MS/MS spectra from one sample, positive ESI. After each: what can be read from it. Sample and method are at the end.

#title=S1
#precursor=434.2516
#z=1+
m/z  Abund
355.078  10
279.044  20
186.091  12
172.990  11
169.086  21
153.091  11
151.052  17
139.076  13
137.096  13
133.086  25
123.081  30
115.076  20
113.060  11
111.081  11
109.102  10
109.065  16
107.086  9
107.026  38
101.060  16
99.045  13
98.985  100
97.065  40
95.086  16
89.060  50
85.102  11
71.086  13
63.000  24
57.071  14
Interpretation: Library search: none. No confident formula. Low-mass fragments fit 123.081 C8H11O+, 115.076 C6H11O2+, 113.060 C6H9O2+, 111.081 C7H11O+, 109.102 C8H13+, 109.065 C7H9O+, 107.086 C8H11+, 101.060 C5H9O2+, 99.045 C5H7O2+, 97.065 C6H9O+, 95.086 C7H11+, 89.060 C4H9O2+, 85.102 C6H13+, 71.086 C5H11+, 57.071 C4H9+. Retention 9.3 min.

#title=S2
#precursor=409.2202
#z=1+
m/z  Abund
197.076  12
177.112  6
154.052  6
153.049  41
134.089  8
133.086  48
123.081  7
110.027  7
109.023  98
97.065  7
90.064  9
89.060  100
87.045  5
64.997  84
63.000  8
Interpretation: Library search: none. No confident formula. Low-mass fragments fit 97.065 C6H9O+, 89.060 C4H9O2+. Retention 9.3 min.

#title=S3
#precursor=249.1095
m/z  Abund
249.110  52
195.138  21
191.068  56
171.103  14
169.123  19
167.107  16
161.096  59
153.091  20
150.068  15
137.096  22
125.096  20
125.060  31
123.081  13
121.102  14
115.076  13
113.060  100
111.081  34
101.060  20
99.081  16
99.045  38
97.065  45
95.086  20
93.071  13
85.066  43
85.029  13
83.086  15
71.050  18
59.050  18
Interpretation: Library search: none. No confident formula. Low-mass fragments fit 125.096 C8H13O+, 123.081 C8H11O+, 121.102 C9H13+, 115.076 C6H11O2+, 113.060 C6H9O2+, 111.081 C7H11O+, 101.060 C5H9O2+, 99.081 C6H11O+, 99.045 C5H7O2+, 97.065 C6H9O+, 95.086 C7H11+, 93.071 C7H9+, 85.066 C5H9O+, 85.029 C4H5O2+, 83.086 C6H11+, 71.050 C4H7O+, 59.050 C3H7O+. Retention 9.3 min.

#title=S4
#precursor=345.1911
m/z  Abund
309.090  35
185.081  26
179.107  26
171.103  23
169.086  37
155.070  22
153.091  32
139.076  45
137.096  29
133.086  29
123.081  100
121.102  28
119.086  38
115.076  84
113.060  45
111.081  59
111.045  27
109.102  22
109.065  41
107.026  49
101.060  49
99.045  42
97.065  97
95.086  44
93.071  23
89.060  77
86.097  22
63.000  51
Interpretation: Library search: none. No confident formula. Low-mass fragments fit 133.086 C6H13O3+, 123.081 C8H11O+, 121.102 C9H13+, 119.086 C9H11+, 115.076 C6H11O2+, 113.060 C6H9O2+, 111.081 C7H11O+, 111.045 C6H7O2+, 109.102 C8H13+, 109.065 C7H9O+, 101.060 C5H9O2+, 99.045 C5H7O2+, 97.065 C6H9O+, 95.086 C7H11+, 93.071 C7H9+, 89.060 C4H9O2+, 86.097 C5H12N+. Retention 9.3 min.

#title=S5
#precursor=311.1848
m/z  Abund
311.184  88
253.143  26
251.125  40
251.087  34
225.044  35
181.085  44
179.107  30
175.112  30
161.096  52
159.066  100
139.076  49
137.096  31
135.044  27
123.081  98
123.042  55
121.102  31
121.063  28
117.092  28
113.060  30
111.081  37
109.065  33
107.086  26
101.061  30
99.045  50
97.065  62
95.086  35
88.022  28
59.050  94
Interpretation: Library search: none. No confident formula. Low-mass fragments fit 123.081 C8H11O+, 121.102 C9H13+, 117.092 C6H13O2+, 113.060 C6H9O2+, 111.081 C7H11O+, 109.065 C7H9O+, 107.086 C8H11+, 101.061 C5H9O2+, 99.045 C5H7O2+, 97.065 C6H9O+, 95.086 C7H11+, 59.050 C3H7O+. Retention 9.3 min.

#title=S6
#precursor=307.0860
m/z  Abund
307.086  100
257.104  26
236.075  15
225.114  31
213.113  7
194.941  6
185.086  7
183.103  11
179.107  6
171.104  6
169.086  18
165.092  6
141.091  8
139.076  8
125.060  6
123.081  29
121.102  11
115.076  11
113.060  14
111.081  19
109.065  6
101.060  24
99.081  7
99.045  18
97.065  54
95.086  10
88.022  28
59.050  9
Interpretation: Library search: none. Candidate ion formulas, none certain: C13H15N4O3S+ 0.52. If right, neutral C13H14N4O3S, [M+H]+. Under C13H15N4O3S+: main product ions: 257.104 C13H13N4O2+, 236.075 C12H14NO2S+, 225.114 C13H13N4+, 179.107 C11H15O2+, 169.086 C9H13O3+, 165.092 C10H13O2+, 139.076 C8H11O2+, 125.060 C7H9O2+, 123.081 C8H11O+, 121.102 C9H13+, 115.076 C6H11O2+, 113.060 C6H9O2+, 111.081 C7H11O+, 109.065 C7H9O+, 101.060 C5H9O2+, 99.081 C6H11O+, 99.045 C5H7O2+, 97.065 C6H9O+, 95.086 C7H11+, 88.022 C3H6NS+, 59.050 C3H7O+. Retention 9.3 min.

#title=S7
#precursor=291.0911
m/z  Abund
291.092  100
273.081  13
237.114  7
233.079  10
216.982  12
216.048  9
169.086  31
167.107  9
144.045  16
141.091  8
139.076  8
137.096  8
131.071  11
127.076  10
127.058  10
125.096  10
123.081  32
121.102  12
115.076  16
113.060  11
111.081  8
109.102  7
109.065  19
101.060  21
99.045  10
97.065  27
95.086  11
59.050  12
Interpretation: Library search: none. No confident formula. Mass differences fit H2O to 273.081. Low-mass fragments fit 127.076 C7H11O2+, 123.081 C8H11O+, 121.102 C9H13+, 115.076 C6H11O2+, 113.060 C6H9O2+, 111.081 C7H11O+, 109.102 C8H13+, 109.065 C7H9O+, 101.060 C5H9O2+, 99.045 C5H7O2+, 97.065 C6H9O+, 95.086 C7H11+, 59.050 C3H7O+. Retention 9.3 min.

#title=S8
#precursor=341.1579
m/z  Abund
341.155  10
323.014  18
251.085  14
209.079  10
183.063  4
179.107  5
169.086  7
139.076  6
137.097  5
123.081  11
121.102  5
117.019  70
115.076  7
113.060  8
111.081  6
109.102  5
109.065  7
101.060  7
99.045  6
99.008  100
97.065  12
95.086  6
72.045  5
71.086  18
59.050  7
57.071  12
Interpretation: Best ion formula, uncertain: C15H26NaO7+. The call may need more than this one scan. Retention 9.3 min.
Fragment ions: m/z 57.071 C4H9+ | m/z 59.050 C3H7O+ | m/z 71.086 C5H11+ | m/z 95.086 C7H11+ | m/z 97.065 C6H9O+ | m/z 99.008 C4H3O3+ | m/z 99.045 C5H7O2+ | m/z 101.060 C5H9O2+ | m/z 109.065 C7H9O+ | m/z 109.102 C8H13+ | m/z 111.081 C7H11O+ | m/z 113.060 C6H9O2+ | m/z 115.076 C6H11O2+ | m/z 117.019 C4H5O4+ | m/z 121.102 C9H13+ | m/z 123.081 C8H11O+ | m/z 137.097 C9H13O+ | m/z 139.076 C8H11O2+ | m/z 169.086 C9H13O3+ | m/z 179.107 C11H15O2+ | m/z 183.063 C7H12NaO4+ | m/z 209.079 C9H14NaO4+ | m/z 341.155 precursor

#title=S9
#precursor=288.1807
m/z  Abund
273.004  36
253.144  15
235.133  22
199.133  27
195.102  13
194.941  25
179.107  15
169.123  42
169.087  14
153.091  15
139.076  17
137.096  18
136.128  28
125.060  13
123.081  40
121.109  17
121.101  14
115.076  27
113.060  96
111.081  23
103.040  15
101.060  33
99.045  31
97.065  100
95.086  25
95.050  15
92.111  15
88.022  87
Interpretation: C14H26NO5+; most likely C14H22O5 as [M+NH4]+. No structure assigned. Retention 9.3 min.
Fragment ions: m/z 95.050 C6H7O+ | m/z 95.086 C7H11+ | m/z 97.065 C6H9O+ | m/z 99.045 C5H7O2+ | m/z 101.060 C5H9O2+ | m/z 103.040 C4H7O3+ | m/z 111.081 C7H11O+ | m/z 113.060 C6H9O2+ | m/z 115.076 C6H11O2+ | m/z 121.101 C9H13+ | m/z 123.081 C8H11O+ | m/z 125.060 C7H9O2+ | m/z 137.096 C9H13O+ | m/z 139.076 C8H11O2+ | m/z 153.091 C9H13O2+ | m/z 169.087 C9H13O3+ | m/z 169.123 C10H17O2+ | m/z 179.107 C11H15O2+ | m/z 195.102 C11H15O3+ | m/z 199.133 C11H19O3+ | m/z 235.133 C14H19O3+ | m/z 253.144 C14H21O4+

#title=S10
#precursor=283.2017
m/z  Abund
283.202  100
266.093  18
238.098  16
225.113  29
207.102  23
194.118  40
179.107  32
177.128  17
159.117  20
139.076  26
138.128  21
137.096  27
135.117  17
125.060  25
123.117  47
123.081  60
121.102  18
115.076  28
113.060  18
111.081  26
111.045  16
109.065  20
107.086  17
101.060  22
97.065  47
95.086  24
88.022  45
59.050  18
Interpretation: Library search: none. Candidate ion formulas, none certain: C15H27N2O3+ 0.46. Low-mass fragments fit 159.117 C12H15+, 138.128 C9H16N+, 135.117 C10H15+, 125.060 C7H9O2+, 123.117 C9H15+, 123.081 C8H11O+, 121.102 C9H13+, 115.076 C6H11O2+, 113.060 C6H9O2+, 111.081 C7H11O+, 111.045 C6H7O2+, 109.065 C7H9O+, 107.086 C8H11+, 101.060 C5H9O2+, 97.065 C6H9O+, 95.086 C7H11+, 59.050 C3H7O+. Retention 9.3 min.

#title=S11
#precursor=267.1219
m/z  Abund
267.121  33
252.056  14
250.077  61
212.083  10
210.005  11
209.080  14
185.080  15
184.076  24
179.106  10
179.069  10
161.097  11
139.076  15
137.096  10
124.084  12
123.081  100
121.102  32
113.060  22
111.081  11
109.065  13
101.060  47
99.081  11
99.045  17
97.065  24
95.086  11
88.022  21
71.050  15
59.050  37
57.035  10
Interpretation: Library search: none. No confident formula. Low-mass fragments fit 123.081 C8H11O+, 121.102 C9H13+, 113.060 C6H9O2+, 111.081 C7H11O+, 109.065 C7H9O+, 101.060 C5H9O2+, 99.081 C6H11O+, 99.045 C5H7O2+, 97.065 C6H9O+, 95.086 C7H11+, 71.050 C4H7O+, 59.050 C3H7O+. Retention 9.3 min.

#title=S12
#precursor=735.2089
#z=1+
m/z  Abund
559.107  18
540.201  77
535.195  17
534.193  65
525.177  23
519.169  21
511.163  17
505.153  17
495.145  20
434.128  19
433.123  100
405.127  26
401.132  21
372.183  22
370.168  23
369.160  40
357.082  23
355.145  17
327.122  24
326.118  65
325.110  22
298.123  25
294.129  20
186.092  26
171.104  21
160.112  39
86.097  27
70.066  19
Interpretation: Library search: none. No confident formula. Low-mass fragments fit 160.112 C11H14N+, 86.097 C5H12N+, 70.066 C4H8N+. Retention 9.3 min.

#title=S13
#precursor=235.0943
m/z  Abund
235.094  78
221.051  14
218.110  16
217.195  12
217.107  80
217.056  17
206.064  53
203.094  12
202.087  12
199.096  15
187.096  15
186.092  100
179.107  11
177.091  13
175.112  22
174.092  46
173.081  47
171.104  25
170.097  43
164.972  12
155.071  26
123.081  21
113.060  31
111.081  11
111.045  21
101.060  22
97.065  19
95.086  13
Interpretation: Ion formula C11H16NaO4+; adduct and structure open. Another ion of the same compound would help confirm this. Retention 9.3 min.

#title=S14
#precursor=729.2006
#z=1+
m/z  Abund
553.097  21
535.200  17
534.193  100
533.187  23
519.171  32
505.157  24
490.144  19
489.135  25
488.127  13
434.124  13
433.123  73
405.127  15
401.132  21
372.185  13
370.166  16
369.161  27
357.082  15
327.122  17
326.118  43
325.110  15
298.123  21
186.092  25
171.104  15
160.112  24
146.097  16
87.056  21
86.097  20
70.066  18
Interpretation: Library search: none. No confident formula. Low-mass fragments fit 146.097 C10H12N+, 87.056 C3H7N2O+, 86.097 C5H12N+, 70.066 C4H8N+. Retention 9.3 min.

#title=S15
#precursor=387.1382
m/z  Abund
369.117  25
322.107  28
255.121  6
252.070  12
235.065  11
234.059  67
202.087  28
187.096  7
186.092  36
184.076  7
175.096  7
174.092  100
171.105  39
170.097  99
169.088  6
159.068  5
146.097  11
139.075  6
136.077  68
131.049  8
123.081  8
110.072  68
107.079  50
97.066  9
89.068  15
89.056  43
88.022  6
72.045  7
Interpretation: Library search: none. Candidate ion formulas, none certain: C20H23N2O4S+ 0.75. If right, neutral C20H22N2O4S, [M+H]+. Under C20H23N2O4S+: main product ions: 255.121 C17H19S+, 252.070 C12H14NO3S+, 234.059 C12H12NO2S+, 202.087 C12H12NO2+, 186.092 C12H12NO+, 184.076 C12H10NO+, 169.088 C9H13O3+, 146.097 C10H12N+, 139.075 C8H11O2+, 136.077 C8H10NO+, 131.049 C9H7O+, 123.081 C8H11O+, 97.066 C6H9O+, 88.022 C3H6NS+, 72.045 C3H6NO+. Retention 9.3 min.

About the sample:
Source given for the study: environmental samples
Material: fracking fluid
Method: amino acid targeted analysis
Data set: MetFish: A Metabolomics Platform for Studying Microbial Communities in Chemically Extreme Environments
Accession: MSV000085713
